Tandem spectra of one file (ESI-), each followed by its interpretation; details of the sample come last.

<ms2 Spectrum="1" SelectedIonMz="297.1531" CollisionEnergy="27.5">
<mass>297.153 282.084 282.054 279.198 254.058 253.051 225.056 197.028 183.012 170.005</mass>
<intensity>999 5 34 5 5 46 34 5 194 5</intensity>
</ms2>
Tentatively C10-LAS, CCCCCCC(CCC)c1ccc(S(=O)(=O)O)cc1 or a related isomer (C16H26O3S, [M-H]-). Likely class: Benzene and substituted derivatives.
Candidates for C16H26O3S [M-H]-, with the chance of each: 4-decan-3-ylbenzenesulfonic acid, CCCCCCCC(CC)c1ccc(S(=O)(=O)O)cc1 20%; C10-LAS, CCCCCCC(CCC)c1ccc(S(=O)(=O)O)cc1 12%; 4-decan-5-ylbenzenesulfonic acid, CCCCCC(CCCC)c1ccc(S(=O)(=O)O)cc1 7%; 4-(7-methylnonan-3-yl)benzenesulfonic acid, CCC(C)CCCC(CC)c1ccc(S(=O)(=O)O)cc1 3%; something else 58%
Peaks: 183.012: C8H7O3S-; 297.153: precursor

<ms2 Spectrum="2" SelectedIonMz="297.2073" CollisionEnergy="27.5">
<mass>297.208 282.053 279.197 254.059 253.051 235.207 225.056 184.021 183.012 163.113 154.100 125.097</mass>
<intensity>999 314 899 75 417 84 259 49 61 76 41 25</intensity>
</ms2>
Composition C17H29O4-; not identified further.

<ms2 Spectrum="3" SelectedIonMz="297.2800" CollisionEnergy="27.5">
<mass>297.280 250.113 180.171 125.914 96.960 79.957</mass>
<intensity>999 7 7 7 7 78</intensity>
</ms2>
Composition C19H37O2-; not identified further.

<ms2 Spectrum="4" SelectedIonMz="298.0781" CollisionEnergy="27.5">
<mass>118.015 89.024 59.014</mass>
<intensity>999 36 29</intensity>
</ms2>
Candidate ion formulas, none certain: C9H16NO10-, score 0.89. Neutral losses: C6H12O6 to 118.015.

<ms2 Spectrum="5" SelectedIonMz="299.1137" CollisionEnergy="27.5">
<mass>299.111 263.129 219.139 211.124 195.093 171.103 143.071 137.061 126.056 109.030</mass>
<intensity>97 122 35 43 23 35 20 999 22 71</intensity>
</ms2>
Ion C14H19O7-, likely [M-H]- of C14H20O7; structure open.
Candidates for C14H20O7 [M-H]-, with the chance of each: OCCc1ccc(OC2OC(CO)C(O)C(O)C2O)cc1 15%; something else 85%
Peaks: 109.030: C6H5O2-; 137.061: C8H9O2-; 299.111: precursor

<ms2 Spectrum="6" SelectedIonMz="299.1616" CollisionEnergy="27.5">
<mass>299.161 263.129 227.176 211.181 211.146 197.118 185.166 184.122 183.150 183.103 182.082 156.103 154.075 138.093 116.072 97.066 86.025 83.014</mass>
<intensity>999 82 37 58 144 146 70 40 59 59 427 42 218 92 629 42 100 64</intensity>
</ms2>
Tentative composition C14H23N2O5-.
Peaks: 83.014: C4H3O2-; 86.025: C3H4NO2-; 97.066: C6H9O-; 116.072: C5H10NO2-; 138.093: C8H12NO-; 154.075: C7H10N2O2-•; 156.103: C8H14NO2-; 182.082: C9H12NO3-; 183.103: C10H15O3-; 183.150: C10H19N2O-; 185.166: C10H21N2O-; 197.118: C11H17O3-; 211.146: C11H19N2O2- loss of C3H4O3; 211.181: C12H23N2O- loss of C2O4; 227.176: C12H23N2O2- loss of C2O3; 299.161: precursor

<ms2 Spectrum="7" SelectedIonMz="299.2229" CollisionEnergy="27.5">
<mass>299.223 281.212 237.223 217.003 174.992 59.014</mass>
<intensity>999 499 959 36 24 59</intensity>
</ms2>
Ion C17H31O4-, likely [M-H]- of C17H32O4; structure open. Likely class: Fatty Acyls.
Candidates for C17H32O4 [M-H]-, with the chance of each: Heptadecanedioic acid, O=C(O)CCCCCCCCCCCCCCCC(=O)O 15%; something else 85%
Peaks: 59.014: C2H3O2-; 237.223: C16H29O- loss of CH2O3; 281.212: C17H29O3- loss of H2O; 299.223: precursor

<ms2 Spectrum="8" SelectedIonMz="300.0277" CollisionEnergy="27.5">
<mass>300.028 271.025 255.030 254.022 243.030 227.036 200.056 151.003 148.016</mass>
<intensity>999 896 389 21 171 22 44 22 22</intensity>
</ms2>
Candidate ion formulas, none certain: C11H11NO7P-, score 0.17; C12H11ClNO6-, score 0.13.

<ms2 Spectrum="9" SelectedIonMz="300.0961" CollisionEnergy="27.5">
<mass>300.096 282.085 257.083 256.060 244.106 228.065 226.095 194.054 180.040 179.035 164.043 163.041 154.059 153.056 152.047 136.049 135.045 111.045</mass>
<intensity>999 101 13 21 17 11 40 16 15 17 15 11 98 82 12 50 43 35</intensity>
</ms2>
Candidate ion formulas, none certain: C10H14N5O6-, score 0.19. Neutral losses: H2O to 282.085, C2H2O3 to 226.095. Fragments with one fitting formula: 153.056 C8H9O3-, 152.047 C6H6N3O2-, 111.045 C6H7O2-.

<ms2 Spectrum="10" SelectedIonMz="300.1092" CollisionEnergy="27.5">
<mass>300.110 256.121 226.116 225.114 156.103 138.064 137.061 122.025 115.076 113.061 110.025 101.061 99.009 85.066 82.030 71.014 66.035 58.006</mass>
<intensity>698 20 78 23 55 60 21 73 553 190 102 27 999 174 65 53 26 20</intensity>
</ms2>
Candidate ion formulas, none certain: C13H18NO7-, score 0.89. If right, neutral C13H19NO7, [M-H]-. Under C13H18NO7-: assigned ions: 156.103 C8H14NO2-, 122.025 C6H4NO2-, 115.076 C6H11O2-, 113.061 C6H9O2-, 110.025 C5H4NO2-, 99.009 C4H3O3-, 85.066 C5H9O-, 82.030 C4H4NO-, 71.014 C3H3O2-.

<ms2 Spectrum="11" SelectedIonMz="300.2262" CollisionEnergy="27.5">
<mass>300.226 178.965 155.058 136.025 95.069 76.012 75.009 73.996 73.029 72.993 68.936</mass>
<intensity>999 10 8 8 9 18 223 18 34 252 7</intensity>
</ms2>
Fragments with one fitting formula: 75.009 C2H3O3-, 73.029 C3H5O2-, 72.993 C2HO3-.

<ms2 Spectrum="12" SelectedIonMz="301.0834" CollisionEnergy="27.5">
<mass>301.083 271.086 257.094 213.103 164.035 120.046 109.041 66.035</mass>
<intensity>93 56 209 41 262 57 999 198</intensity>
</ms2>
Tentative composition C15H13N2O5-.
Peaks: 66.035: C4H4N-; 109.041: C5H5N2O-; 120.046: C7H6NO-; 164.035: C8H6NO3-; 213.103: C13H13N2O- loss of C2O4; 257.094: C14H13N2O3- loss of CO2; 301.083: precursor

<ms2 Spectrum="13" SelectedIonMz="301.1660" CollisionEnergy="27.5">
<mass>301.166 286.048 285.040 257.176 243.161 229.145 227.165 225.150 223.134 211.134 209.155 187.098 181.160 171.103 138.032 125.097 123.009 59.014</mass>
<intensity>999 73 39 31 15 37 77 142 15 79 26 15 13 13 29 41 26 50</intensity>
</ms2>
Candidate ion formulas, none certain: C15H25O6-, score 0.72. Under C15H25O6-: fragments: 257.176 C14H25O4-, 243.161 C13H23O4-, 229.145 C12H21O4-, 227.165 C13H23O3-, 225.150 C13H21O3-, 223.134 C13H19O3-, 211.134 C12H19O3-, 209.155 C13H21O2-, 187.098 C9H15O4-, 181.160 C12H21O-, 171.103 C9H15O3-, 125.097 C8H13O-, 59.014 C2H3O2-. Neutral losses: CO2 to 257.176, C2H2O3 to 227.165.

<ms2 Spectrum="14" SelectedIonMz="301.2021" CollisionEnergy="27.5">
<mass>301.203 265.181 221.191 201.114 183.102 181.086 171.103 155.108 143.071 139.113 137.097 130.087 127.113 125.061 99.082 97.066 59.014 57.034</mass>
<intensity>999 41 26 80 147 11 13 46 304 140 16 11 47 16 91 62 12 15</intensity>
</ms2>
A weak lead: FA 16:1;O3, C16H30O5, [M-H]-.
Peaks: 57.034: C3H5O-; 97.066: C6H9O-; 99.082: C6H11O-; 125.061: C7H9O2-; 127.113: C8H15O-; 137.097: C9H13O-; 139.113: C9H15O-; 143.071: C7H11O3-; 155.108: C9H15O2-; 171.103: C9H15O3-; 183.102: C10H15O3-; 201.114: C10H17O4-; 221.191: C15H25O- loss of CH4O4; 265.181: C16H25O3- loss of 2 H2O; 301.203: precursor

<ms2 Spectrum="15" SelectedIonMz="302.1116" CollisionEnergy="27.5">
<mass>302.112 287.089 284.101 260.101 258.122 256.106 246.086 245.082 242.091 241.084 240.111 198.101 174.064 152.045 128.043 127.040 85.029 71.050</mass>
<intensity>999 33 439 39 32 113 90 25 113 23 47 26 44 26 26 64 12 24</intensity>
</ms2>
Neutral losses: H2O to 284.101, CH2O2 to 256.106, C2H4O2 to 242.091. Fragments with one fitting formula: 127.040 C6H7O3-, 71.050 C4H7O-.

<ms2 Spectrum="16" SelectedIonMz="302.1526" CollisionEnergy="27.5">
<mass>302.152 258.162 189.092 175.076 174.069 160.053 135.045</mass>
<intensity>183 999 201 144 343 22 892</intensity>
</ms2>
Candidate ion formulas, none certain: C14H25NO4P-, score 0.81. If right, neutral C14H26NO4P, [M-H]-. Neutral losses: CO2 to 258.162.

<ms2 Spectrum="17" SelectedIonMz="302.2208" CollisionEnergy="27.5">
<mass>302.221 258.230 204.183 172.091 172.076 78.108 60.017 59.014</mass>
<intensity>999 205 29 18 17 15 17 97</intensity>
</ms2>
Neutral losses: CO2 to 258.230. Fragments with one fitting formula: 59.014 C2H3O2-.

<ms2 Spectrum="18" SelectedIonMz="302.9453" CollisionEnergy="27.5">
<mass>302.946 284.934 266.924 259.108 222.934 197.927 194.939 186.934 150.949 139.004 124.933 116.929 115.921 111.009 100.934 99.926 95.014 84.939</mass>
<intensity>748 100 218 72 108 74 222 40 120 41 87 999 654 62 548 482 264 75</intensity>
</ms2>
Reads as inorganic or metal-containing ion.

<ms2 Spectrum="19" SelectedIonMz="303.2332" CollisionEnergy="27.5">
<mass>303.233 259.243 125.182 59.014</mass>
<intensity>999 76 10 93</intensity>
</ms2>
Composition C20H31O2-; not identified further.
Peaks: 59.014: C2H3O2-; 259.243: C19H31- loss of CO2; 303.233: precursor

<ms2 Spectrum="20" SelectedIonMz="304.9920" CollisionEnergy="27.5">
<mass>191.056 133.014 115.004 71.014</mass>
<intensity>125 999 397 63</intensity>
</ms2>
Candidate ion formulas, none certain: C6H10O12P-, score 0.58. If right, neutral C6H11O12P, [M-H]-. Under C6H10O12P-: assigned ions: 133.014 C4H5O5-, 115.004 C4H3O4-, 71.014 C3H3O2-.

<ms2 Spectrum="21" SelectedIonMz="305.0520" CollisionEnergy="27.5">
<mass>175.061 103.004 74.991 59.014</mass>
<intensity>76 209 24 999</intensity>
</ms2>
Candidate ion formulas, none certain: C11H13O10-, score 0.66; C12H17O5S2-, score 0.20. If right, neutral C11H14O10, [M-H]-. Under C11H13O10-: fragment formulas: 175.061 C7H11O5-, 103.004 C3H3O4-, 59.014 C2H3O2-.

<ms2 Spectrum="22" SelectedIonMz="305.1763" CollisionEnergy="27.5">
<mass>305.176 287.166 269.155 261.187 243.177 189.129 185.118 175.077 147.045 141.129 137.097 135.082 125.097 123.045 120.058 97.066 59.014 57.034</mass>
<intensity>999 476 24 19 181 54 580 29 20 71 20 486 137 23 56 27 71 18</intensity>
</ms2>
Tentatively CC=C1C(=O)C=CC1CCC(=O)CCCCCCCC(=O)O or a related isomer (C18H26O4, [M-H]-). Likely class: Fatty Acyls.
Candidates for C18H26O4 [M-H]-, with the chance of each: CC=C1C(=O)C=CC1CCC(=O)CCCCCCCC(=O)O 24%; CCC1=C(C=CC(O)CC=CCCCCC(=O)O)C(=O)CC1 5%; something else 71%
Peaks: 59.014: C2H3O2-; 97.066: C6H9O-; 125.097: C8H13O-; 135.082: C9H11O-; 141.129: C9H17O-; 175.077: C11H11O2-; 185.118: C10H17O3-; 189.129: C13H17O-; 243.177: C17H23O- loss of CH2O3; 269.155: C18H21O2- loss of 2 H2O; 287.166: C18H23O3- loss of H2O; 305.176: precursor

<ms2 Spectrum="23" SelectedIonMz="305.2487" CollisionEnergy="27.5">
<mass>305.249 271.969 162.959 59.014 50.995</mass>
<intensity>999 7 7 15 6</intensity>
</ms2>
Ion C20H33O2-, likely [M-H]- of C20H34O2; structure open.

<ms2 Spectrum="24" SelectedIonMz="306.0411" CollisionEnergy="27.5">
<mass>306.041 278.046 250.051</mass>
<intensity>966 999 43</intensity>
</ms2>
Tentative composition C17H8NO5-.
Candidates for C17H9NO5 [M-H]-, with the chance of each: O=C1Nc2cc3ccc(O)cc3c3c4c(cc(c23)C1=O)OCO4 22%; something else 78%
Peaks: 250.051: C15H8NO3- loss of C2O2; 306.041: precursor

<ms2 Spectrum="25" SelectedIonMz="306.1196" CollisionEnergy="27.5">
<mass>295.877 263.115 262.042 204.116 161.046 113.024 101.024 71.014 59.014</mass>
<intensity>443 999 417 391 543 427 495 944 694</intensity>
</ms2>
Tentative composition C12H20NO8-.
Peaks: 59.014: C2H3O2-; 71.014: C3H3O2-; 101.024: C4H5O3-; 113.024: C5H5O3-; 161.046: C6H9O5-; 263.115: C11H19O7- loss of HNCO

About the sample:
Source given for the study: Coptis chinensis
MS platform: Q Exactive
Dataset: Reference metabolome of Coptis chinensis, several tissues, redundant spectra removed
